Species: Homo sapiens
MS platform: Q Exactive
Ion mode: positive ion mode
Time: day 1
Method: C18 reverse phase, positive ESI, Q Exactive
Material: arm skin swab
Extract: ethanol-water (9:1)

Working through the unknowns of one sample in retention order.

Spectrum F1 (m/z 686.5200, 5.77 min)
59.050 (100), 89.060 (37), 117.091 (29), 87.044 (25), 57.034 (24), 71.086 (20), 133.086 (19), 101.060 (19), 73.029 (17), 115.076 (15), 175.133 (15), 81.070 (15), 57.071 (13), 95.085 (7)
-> Best ion formula, uncertain: C38H72NO9+.

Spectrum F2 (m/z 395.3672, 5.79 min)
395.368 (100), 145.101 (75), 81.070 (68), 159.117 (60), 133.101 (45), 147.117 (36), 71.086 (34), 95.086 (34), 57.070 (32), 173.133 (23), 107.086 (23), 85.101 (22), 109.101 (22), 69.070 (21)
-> Main product ions: 159.117 C12H15+, 145.101 C11H13+, 133.101 C10H13+, 81.070 C6H9+. Ion C29H47+, likely [M+H-2H2O]+ of C29H50O2; structure open. Likely class: Steroids and steroid derivatives.

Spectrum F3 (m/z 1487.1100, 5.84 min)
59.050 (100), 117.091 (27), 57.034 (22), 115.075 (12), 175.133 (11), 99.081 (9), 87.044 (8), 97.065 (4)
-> Fragments with one fitting formula: 87.044 C4H7O2+, 59.050 C3H7O+, 57.034 C3H5O+. No confident formula. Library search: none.

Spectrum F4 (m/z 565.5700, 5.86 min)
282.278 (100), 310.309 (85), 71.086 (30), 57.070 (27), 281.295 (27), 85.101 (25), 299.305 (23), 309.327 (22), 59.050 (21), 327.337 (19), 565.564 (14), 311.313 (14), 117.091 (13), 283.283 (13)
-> [M+H]+ of C36H72N2O2; a weak lead is N-[2-(hexadecanoylamino)ethyl]octadecanamide, CCCCCCCCCCCCCCCCCC(=O)NCCNC(=O)CCCCCCCCCCCCCCC or something close to it. A better scan would help confirm this.
Structure candidates for C36H72N2O2 [M+H]+, most likely first: N-[2-(hexadecanoylamino)ethyl]octadecanamide, CCCCCCCCCCCCCCCCCC(=O)NCCNC(=O)CCCCCCCCCCCCCCC 0.51 | not listed 0.49

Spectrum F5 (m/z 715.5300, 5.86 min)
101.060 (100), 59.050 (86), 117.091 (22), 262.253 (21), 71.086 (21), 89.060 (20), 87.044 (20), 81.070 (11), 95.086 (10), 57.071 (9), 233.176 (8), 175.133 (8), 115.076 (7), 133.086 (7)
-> Fragments with one fitting formula: 101.060 C5H9O2+, 71.086 C5H11+, 59.050 C3H7O+. Tentative formulas, best first: C39H75N2O7S+ (97% of fragment height). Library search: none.

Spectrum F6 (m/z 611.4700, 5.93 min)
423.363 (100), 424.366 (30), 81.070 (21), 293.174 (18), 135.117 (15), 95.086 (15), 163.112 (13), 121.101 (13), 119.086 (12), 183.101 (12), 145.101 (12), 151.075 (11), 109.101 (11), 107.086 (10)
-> Fragments with one fitting formula: 135.117 C10H15+, 95.086 C7H11+, 81.070 C6H9+. No confident formula. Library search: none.

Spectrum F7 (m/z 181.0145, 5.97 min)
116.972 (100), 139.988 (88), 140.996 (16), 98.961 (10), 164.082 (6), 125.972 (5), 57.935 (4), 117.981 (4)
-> Likely inorganic or metal-containing ion.

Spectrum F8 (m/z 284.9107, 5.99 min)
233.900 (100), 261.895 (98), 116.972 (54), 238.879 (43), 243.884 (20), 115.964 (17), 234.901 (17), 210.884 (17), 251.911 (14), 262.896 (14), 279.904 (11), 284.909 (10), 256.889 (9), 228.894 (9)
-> Likely inorganic or metal-containing ion.

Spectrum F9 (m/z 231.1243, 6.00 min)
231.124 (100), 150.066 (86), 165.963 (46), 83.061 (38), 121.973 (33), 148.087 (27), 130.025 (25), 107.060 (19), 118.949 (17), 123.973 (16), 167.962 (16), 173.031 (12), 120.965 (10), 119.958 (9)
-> Composition C12H15N4O+; not identified further. A better scan would help confirm this.

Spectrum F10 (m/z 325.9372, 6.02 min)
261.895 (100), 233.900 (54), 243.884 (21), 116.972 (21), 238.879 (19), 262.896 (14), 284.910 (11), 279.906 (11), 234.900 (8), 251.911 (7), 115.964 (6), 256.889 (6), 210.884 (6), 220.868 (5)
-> Likely inorganic or metal-containing ion.

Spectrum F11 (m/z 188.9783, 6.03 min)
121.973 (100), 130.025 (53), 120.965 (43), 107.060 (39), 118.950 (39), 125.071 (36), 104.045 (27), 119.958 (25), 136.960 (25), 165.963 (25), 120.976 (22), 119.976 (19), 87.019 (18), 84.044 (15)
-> Likely inorganic or metal-containing ion. A better scan would help confirm this.

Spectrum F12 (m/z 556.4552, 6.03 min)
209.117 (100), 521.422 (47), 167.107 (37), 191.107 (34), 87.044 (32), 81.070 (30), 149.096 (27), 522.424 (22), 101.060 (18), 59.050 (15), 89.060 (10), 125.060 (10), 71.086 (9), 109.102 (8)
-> Main product ions: 521.422 C32H57O5+, 209.117 C12H17O3+, 191.107 C12H15O2+, 167.107 C10H15O2+, 87.044 C4H7O2+, 81.070 C6H9+. Ion C32H62NO6+, likely [M+NH4]+ of C32H58O6; structure open.

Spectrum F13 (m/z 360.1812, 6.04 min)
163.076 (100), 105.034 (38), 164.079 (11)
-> [M+NH4]+ of C20H22O5; best candidate, uncertain: Di(propylene glycol) dibenzoate, CC(COCC(C)OC(=O)c1ccccc1)OC(=O)c1ccccc1. Likely class: Benzene and substituted derivatives.
Structure candidates for C20H22O5 [M+NH4]+, most likely first: Di(propylene glycol) dibenzoate, CC(COCC(C)OC(=O)c1ccccc1)OC(=O)c1ccccc1 0.63 | 2-(2-benzoyloxypropoxy)propyl benzoate, CC(COC(=O)c1ccccc1)OCC(C)OC(=O)c1ccccc1 0.14 | 2-(1-benzoyloxypropan-2-yloxy)propyl benzoate, CC(COC(=O)c1ccccc1)OC(C)COC(=O)c1ccccc1 0.06 | 3-(3-benzoyloxypropoxy)propyl benzoate, O=C(OCCCOCCCOC(=O)c1ccccc1)c1ccccc1 0.04 | not listed 0.13

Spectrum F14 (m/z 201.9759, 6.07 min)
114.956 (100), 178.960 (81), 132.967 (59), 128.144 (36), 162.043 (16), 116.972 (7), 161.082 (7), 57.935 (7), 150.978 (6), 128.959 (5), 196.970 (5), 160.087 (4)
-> Likely inorganic or metal-containing ion.

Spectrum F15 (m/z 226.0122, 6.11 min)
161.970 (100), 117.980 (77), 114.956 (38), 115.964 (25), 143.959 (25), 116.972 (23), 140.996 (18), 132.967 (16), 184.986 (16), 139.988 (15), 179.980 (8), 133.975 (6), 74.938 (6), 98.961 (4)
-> Likely inorganic or metal-containing ion.

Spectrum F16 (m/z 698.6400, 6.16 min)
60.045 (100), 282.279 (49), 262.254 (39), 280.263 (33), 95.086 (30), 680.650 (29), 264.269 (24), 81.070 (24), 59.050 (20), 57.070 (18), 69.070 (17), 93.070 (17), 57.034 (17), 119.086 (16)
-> Fragments with one fitting formula: 95.086 C7H11+, 81.070 C6H9+, 60.045 C2H6NO+. Tentative formulas, best first: C41H84N3O5+ (91% of fragment height). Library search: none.

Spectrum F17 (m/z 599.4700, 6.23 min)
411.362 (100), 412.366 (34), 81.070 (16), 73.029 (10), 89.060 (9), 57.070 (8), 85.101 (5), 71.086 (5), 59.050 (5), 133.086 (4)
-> Fragments: 411.362 C29H47O+, 81.070 C6H9+, 73.029 C3H5O2+. Ion C38H63O5+, likely [M+H]+ of C38H62O5; structure open. Likely class: Steroids and steroid derivatives.
Structure candidates for C38H62O5 [M+H]+, most likely first: CCC(CCC(C)C1CCC2C3C(=O)C=C4CC(OC(=O)CCCCCCCC(=O)O)CCC4(C)C3CCC12C)C(C)C (in silico) 0.13 | CCCCCCCCCCCCC=CC12C(=O)OC3(C)OC4(C)OC(=O)C(=CC1CCCCCCCCCCCC)C4C32 0.06 | not listed 0.81

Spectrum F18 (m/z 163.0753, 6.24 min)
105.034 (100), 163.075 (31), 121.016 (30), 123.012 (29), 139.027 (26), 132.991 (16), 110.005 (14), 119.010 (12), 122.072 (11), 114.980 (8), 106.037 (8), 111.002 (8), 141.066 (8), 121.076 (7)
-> Composition C10H11O2+; not identified further.

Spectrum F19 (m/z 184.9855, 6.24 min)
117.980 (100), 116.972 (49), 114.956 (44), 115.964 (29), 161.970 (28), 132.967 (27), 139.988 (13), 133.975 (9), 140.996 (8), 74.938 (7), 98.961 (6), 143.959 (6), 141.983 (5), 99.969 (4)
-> Likely inorganic or metal-containing ion.

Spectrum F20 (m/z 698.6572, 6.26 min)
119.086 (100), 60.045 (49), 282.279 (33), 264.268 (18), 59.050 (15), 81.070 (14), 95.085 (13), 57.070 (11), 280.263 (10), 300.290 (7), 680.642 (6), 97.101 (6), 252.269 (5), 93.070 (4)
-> Tentatively the lipid Cer 43:1;O4 (C43H85NO5, [M+H]+). What was isolated is the M+2 isotope of that ion.

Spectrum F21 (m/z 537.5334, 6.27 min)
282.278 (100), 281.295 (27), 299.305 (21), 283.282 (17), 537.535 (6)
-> [M+H]+ of C34H68N2O2; a weak lead is N-[2-(hexadecanoylamino)ethyl]hexadecanamide, CCCCCCCCCCCCCCCC(=O)NCCNC(=O)CCCCCCCCCCCCCCC or something close to it. Likely class: Fatty Acyls.
Structure candidates for C34H68N2O2 [M+H]+, most likely first: N-[2-(hexadecanoylamino)ethyl]hexadecanamide, CCCCCCCCCCCCCCCC(=O)NCCNC(=O)CCCCCCCCCCCCCCC 0.68 | not listed 0.32

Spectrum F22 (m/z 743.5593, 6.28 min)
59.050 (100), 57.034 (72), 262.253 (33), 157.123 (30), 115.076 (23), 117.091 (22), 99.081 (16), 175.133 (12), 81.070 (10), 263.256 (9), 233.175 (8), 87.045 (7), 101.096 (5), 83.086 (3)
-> Fragments with one fitting formula: 157.123 C9H17O2+, 59.050 C3H7O+, 57.034 C3H5O+. No confident formula. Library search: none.

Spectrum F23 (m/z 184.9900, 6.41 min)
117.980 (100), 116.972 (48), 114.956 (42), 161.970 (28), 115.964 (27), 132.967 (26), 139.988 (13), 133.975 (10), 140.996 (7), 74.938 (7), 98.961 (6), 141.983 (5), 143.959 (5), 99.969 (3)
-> Likely inorganic or metal-containing ion.

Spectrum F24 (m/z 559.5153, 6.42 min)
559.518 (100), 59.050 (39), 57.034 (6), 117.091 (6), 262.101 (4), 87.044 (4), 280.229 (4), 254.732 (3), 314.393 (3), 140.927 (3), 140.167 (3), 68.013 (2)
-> [M+Na]+ of C34H68N2O2; a weak lead is N-[2-(hexadecanoylamino)ethyl]hexadecanamide, CCCCCCCCCCCCCCCC(=O)NCCNC(=O)CCCCCCCCCCCCCCC or something close to it. Likely class: Fatty Acyls. Another ion of the same compound would help confirm this.

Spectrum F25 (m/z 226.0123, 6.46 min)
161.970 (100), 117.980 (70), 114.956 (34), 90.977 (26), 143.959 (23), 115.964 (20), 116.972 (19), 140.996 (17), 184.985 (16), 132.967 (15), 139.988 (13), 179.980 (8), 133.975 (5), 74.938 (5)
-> Likely inorganic or metal-containing ion.

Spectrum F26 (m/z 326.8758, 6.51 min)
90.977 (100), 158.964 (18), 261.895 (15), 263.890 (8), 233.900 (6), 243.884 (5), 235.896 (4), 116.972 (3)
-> Likely inorganic or metal-containing ion.

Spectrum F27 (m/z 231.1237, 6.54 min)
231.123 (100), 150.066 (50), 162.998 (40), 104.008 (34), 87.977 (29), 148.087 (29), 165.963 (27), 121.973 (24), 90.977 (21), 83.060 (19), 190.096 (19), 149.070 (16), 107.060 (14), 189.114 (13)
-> Losses from the precursor: C2H2O to 189.114. Best ion formula, uncertain: C12H15N4O+. Another ion of the same compound would help confirm this.

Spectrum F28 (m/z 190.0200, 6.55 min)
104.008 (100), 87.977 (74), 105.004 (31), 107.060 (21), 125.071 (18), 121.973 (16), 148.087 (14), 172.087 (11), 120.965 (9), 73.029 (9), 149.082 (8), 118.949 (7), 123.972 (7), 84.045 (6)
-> No confident formula. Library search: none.

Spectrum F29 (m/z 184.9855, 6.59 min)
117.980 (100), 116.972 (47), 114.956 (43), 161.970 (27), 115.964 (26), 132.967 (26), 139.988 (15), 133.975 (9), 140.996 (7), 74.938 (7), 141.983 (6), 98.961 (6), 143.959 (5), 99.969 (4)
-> Likely inorganic or metal-containing ion.
